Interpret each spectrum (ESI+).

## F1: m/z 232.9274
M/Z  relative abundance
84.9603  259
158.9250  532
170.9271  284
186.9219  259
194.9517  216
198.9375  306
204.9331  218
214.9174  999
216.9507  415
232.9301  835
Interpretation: Reads as inorganic or metal-containing ion. (p = 0.80). Retention 0.2 min.

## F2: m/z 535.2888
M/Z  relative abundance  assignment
137.0977  140  C9H13O+
357.1750  122
359.2563  812  C21H36NaO3+
360.2263  113
360.2549  312
378.6939  113
437.4612  101
468.9855  101
487.1922  110
535.2927  999  precursor
Interpretation: Ion formula probably C27H44NaO9+. A better scan would help confirm this. (p = 0.76). Retention 3.4 min.

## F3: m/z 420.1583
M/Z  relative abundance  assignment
210.0655  88  C12H8N3O+
212.1255  196  C6H18N3O5+
226.9516  70
239.0514  65
279.0580  86
299.1417  999
300.1443  460
321.2271  68
380.0274  81
415.0769  88
Interpretation: Ion C20H26N3O5S+, likely [M+H]+ of C20H25N3O5S; structure open. A better scan would help confirm this. (p = 0.71). Retention 3.0 min.

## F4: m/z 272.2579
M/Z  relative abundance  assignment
80.9467  61
100.0734  45
162.0497  58
173.0061  61
190.9678  62
232.9230  44
254.2473  999  C16H32NO+ (loss of H2O)
255.2498  179
272.2592  625  precursor
Interpretation: Ion formula C16H34NO2+; adduct and structure open. A better scan would help confirm this. (p = 0.95). Retention 3.7 min.
Ranked candidates for C16H33NO2 [M+H]+: 14% 3-dehydrohexadecasphinganine, CCCCCCCCCCCCCC(=O)C(N)CO | 86% other

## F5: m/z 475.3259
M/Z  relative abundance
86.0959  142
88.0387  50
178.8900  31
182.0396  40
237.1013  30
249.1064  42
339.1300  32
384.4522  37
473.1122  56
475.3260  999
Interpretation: Ion formula C24H44N4NaO4+; adduct and structure open. This ion alone may not settle the call. Retention 2.7 min.

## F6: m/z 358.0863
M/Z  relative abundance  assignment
149.0710  105  C8H9N2O+
196.0406  95
214.0508  75
222.0672  149
232.9690  98
266.0883  129
279.0965  68
285.1207  112
331.0669  78
358.0851  999  precursor
Interpretation: Ion formula probably C17H16N3O4S+. A better scan would help confirm this. (p = 0.82). Retention 2.6 min.
Ranked candidates for C17H17N3O5S [M+H-H2O]+: 30% COc1ccc2nc(S(=O)Cc3ncc(C(=O)O)c(OC)c3C)[nH]c2c1 | 70% other

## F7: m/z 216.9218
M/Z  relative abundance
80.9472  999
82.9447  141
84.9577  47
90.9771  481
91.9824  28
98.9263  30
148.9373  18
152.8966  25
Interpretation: Reads as salt cluster ion (C2O2ClF3Na3+). (p = 0.97). Retention 0.2 min.

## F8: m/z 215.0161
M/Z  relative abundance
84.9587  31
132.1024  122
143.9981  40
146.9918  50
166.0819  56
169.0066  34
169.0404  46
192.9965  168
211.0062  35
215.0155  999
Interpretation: Ion formula probably C6H8NaO7+. A better scan would help confirm this. Retention 0.3 min.

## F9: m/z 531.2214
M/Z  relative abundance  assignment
282.9058  22
309.1824  60
355.1859  302  C20H28NaO4+
356.1891  30
485.2220  36
488.2672  52
494.2837  35
495.2908  29
504.5820  23
531.2185  999  precursor
Interpretation: Ion formula probably C26H36NaO10+. A better scan would help confirm this. (p = 0.75). Retention 3.8 min.

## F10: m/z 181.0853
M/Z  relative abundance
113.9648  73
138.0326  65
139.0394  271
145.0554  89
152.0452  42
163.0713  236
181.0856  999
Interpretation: Ion C10H13O3+, likely [M+H]+ of C10H12O3; structure open. Retention 3.4 min.

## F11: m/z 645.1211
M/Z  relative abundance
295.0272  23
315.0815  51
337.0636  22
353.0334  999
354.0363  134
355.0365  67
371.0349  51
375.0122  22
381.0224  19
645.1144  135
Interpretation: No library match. Ranked ion formulas (unconfirmed): C26H30O17P+, score 0.19. Retention 0.3 min.

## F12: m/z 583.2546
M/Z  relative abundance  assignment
168.9472  25
228.1252  26
279.1084  36  C12H15N4O4+
282.0953  28  C13H16NO6+
297.1219  315
298.1264  70
299.1333  95  C12H19N4O5+
397.2631  26
464.7509  30
583.2529  999  precursor
Interpretation: Ion formula probably C33H35N4O6+. (p = 0.56). Retention 3.7 min.
Ranked candidates for C33H34N4O6 [M+H]+: 22% C=CC1=C(C)C(=O)NC1=Cc1[nH]c(Cc2[nH]c3c(c2CCC(=O)O)C(C)C2=C(C=C)C(=O)NC2=C3)c(CCC(=O)O)c1C | 78% other

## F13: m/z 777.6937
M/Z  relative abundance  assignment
142.9340  94
290.8832  127
299.1437  94
357.1650  97
388.8741  173
456.9989  99
731.6850  999  C46H92NaO4+ (loss of CH2O2)
732.6910  229
733.6945  99
777.6899  464  precursor
Interpretation: Ion formula probably C47H94NaO6+. A better scan would help confirm this. (p = 0.90). Retention 3.3 min.

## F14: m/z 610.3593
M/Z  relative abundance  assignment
141.0927  104  C8H13O2+
189.1229  145
263.1129  113  C11H19O7+
341.2820  108  C24H37O+
416.3163  999  C26H42NO3+
417.3236  285  C23H45O6+
418.3295  122
434.3307  405  C26H44NO4+
558.0264  106
592.3534  104  C32H50NO9+ (loss of H2O)
Interpretation: Ion formula probably C32H52NO10+. (p = 0.68). Retention 3.6 min.
Ranked candidates for C32H51NO10 [M+H]+: 43% CC(CCC(=O)NCC(=O)O)C1CCC2C3CCC4CC(OC5OC(C(=O)O)C(O)C(O)C5O)CCC4(C)C3CCC12C | 3% CC1C2CCC3(O)C(CC4C3CC(O)C3(OC5OC(C(=O)O)C(O)C(O)C5O)CC(O)CCC43C)C2CN2CCCCC12 (in silico) | 54% other

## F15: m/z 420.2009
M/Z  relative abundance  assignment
134.0671  9
145.0670  11
185.0905  11
201.1287  33  C14H17O+
244.1263  10
244.1710  233  C16H22NO+
245.1702  14
333.3829  13
367.0469  10
420.2009  999  precursor
Interpretation: Tentatively O=C(O)C1OC(Oc2ccc3c(c2)C24CCCCC2C(C3)NCC4)C(O)C(O)C1O or a related isomer (C22H29NO7, [M+H]+). A better scan would help confirm this. (p = 0.60). Retention 2.1 min.
Ranked candidates for C22H29NO7 [M+H]+: 60% O=C(O)C1OC(Oc2ccc3c(c2)C24CCCCC2C(C3)NCC4)C(O)C(O)C1O | 40% other

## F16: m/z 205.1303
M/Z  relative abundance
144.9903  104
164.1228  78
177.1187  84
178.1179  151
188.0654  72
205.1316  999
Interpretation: Ion formula C10H18N2NaO+; adduct and structure open. A better scan would help confirm this. Retention 3.0 min.

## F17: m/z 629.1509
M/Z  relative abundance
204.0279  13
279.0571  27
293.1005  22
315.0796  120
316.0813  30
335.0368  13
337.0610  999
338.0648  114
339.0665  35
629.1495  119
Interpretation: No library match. Ranked ion formulas (unconfirmed): C30H29O15+, score 0.35. Retention 0.3 min.

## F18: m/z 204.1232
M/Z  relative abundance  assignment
85.0288  395  C4H5O2+
113.0227  67
144.0993  106
145.0495  407  C6H9O4+ (loss of C3H9N)
158.1134  30
177.0266  67
199.9589  59
201.0241  39
204.1217  999  precursor
Interpretation: Ion formula C9H18NO4+; adduct and structure open. A better scan would help confirm this. (p = 0.98). Retention 0.3 min.

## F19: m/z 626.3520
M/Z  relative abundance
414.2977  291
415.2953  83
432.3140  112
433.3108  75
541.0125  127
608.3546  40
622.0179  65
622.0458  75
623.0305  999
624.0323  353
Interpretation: Ion formula probably C32H52NO11+. Much of the strong signal is not assigned to this ion. Retention 3.4 min.

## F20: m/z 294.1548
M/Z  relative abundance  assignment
88.0387  20
114.0541  23
132.0651  264  C5H10NO3+
160.0600  999  C6H10NO4+
161.0637  93
162.0646  15
230.1388  17
247.0913  47
276.1452  34
294.1564  16  precursor
Interpretation: Ion C12H24NO7+, likely [M+H]+ of C12H23NO7; structure open. Likely class: Carboxylic acids and derivatives. (p = 0.77). Retention 0.4 min.

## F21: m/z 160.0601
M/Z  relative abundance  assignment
84.0435  60  C4H6NO+ (loss of C2H4O3)
86.0616  169  C4H8NO+ (loss of C2H2O3)
88.0391  39
114.0536  107  C5H8NO2+ (loss of CH2O2)
132.0650  999  C5H10NO3+ (loss of CO)
133.0615  42
160.0605  713  precursor
Interpretation: Ion formula C6H10NO4+; adduct and structure open. A better scan would help confirm this. (p = 0.93). Retention 0.3 min.

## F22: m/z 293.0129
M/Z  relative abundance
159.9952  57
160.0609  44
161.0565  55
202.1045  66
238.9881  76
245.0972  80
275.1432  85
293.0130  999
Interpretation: Ion formula probably C9H10N4NaO2S2+. This ion alone may not settle the call. Retention 2.4 min.

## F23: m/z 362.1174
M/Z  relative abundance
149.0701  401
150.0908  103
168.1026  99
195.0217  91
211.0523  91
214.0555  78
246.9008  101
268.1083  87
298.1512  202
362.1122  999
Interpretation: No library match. No formula scored well. Retention 3.0 min.

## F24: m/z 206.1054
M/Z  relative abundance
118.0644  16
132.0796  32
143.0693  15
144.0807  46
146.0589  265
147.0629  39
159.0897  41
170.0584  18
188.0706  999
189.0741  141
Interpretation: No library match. No formula scored well. Retention 1.4 min.

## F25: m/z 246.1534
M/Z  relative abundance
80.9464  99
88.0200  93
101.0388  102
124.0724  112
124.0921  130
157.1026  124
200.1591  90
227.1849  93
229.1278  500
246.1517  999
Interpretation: Ion formula probably C12H24NO2S+. A better scan would help confirm this. Retention 3.4 min.

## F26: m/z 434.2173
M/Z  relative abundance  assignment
157.0632  9
199.1093  30
201.1267  37  C14H17O+
258.1848  334  C17H24NO+
259.1886  51
434.2173  999  precursor
Interpretation: Tentatively dextrorphan O-glucuronide, CN1CCC23CCCCC2C1Cc1ccc(OC2OC(C(=O)O)C(O)C(O)C2O)cc13 or a related isomer (C23H31NO7, [M+H]+). Likely class: Morphinans. (p = 0.68). Retention 2.2 min.
Ranked candidates for C23H31NO7 [M+H]+: 68% dextrorphan O-glucuronide, CN1CCC23CCCCC2C1Cc1ccc(OC2OC(C(=O)O)C(O)C(O)C2O)cc13 | 3% C[N+]1(C2OC(C(=O)[O-])C(O)C(O)C2O)CCC23CCCCC2C1Cc1ccc(O)cc13 (in silico) | 29% other

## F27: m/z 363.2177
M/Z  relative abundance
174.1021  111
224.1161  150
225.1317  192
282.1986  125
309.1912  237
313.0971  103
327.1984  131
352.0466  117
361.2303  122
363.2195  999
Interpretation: Ion formula probably C21H31O5+. Retention 3.1 min.

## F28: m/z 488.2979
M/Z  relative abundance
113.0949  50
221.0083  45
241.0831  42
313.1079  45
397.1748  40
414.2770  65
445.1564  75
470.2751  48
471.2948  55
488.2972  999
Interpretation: Ion formula probably C26H43NNaO6+. A better scan would help confirm this. Retention 3.4 min.

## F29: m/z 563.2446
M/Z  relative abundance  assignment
126.9469  82
145.1038  76
283.2420  92
358.0538  86
387.2137  999  C21H32NaO5+
388.2418  84
416.7755  70
468.0739  76
473.1917  92
563.2452  245  precursor
Interpretation: Ion formula probably C27H40NaO11+. A better scan would help confirm this. (p = 0.82). Retention 3.5 min.

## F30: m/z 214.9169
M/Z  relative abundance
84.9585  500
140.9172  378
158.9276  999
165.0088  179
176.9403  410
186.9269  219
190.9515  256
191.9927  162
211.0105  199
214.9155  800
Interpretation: Reads as inorganic or metal-containing ion. (p = 0.80). Retention 0.2 min.

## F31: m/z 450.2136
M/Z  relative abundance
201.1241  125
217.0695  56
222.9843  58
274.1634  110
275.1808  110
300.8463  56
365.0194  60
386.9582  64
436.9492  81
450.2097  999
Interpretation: Ion formula probably C23H32NO8+. A better scan would help confirm this. Retention 2.2 min.

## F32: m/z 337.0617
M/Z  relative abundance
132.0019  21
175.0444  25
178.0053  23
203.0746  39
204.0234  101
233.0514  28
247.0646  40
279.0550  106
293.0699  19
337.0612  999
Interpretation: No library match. Ranked ion formulas (unconfirmed): C13H13N4O5S+, score 0.10. Precursor loses CO2 to 293.0699. Retention 0.3 min.

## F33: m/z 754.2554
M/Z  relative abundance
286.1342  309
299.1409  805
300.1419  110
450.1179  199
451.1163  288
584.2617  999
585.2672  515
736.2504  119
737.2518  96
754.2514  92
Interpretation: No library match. Ranked ion formulas (unconfirmed): C34H44NO18+, score 0.24. Precursor loses H2O to 736.2504. Retention 3.9 min.

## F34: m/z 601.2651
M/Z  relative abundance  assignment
243.0958  104
255.1152  146
256.1120  114
301.1187  548  C16H17N2O4+
375.1379  146
379.0003  114
396.8450  111
478.8302  142
556.8315  125
601.2685  999  precursor
Interpretation: Ion formula probably C33H37N4O7+. A better scan would help confirm this. (p = 0.74). Retention 2.8 min.

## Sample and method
Source: Homo sapiens
Instrument: maXis
Preparation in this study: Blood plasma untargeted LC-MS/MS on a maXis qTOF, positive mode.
Sample metadata: treatment: probe drugs (omeprazole, dextromethorphan, caffeine, midazolam); time: 240 min after dosing; clinical group: before antibiotics; method: LC-MS/MS positive mode maXis; material: blood plasma
Dataset: INN - Drug Metabolism Blood
